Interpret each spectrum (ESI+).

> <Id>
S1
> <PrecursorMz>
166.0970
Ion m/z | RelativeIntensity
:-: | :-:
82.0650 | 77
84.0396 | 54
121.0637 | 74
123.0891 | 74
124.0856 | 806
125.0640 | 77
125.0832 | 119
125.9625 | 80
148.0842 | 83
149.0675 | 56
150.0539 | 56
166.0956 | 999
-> Neutral losses: C2H2O to 124.0856. Fragments with one fitting formula: 82.0650 C5H8N+. RT = 7.0 min

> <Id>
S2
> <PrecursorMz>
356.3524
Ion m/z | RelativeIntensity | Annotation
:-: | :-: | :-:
85.1030 | 78 | 
97.1012 | 102 | C7H13+
99.0640 | 58 | 
111.1151 | 100 | 
129.1307 | 58 | 
163.1520 | 60 | 
177.1550 | 74 | 
221.2258 | 58 | 
313.2932 | 118 | 
314.2900 | 58 | 
331.3032 | 128 | 
333.2981 | 114 | 
338.3406 | 999 | C22H44NO+
339.3456 | 379 | 
-> Ion formula probably C22H46NO2+. This scan alone may not settle the call. Confidence 0.80. RT = 7.1 min

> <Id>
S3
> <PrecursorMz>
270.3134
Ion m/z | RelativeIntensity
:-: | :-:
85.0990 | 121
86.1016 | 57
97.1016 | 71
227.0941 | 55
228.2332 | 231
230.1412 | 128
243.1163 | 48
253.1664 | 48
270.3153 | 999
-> Ion formula probably C18H40N+. This scan alone may not settle the call. RT = 7.3 min

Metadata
Acquired on: maXis
Study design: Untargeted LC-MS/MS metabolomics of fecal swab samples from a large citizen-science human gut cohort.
Run details: run type: blank
Dataset: AmericanGut3K dataset
Keywords: Fecal
Accession: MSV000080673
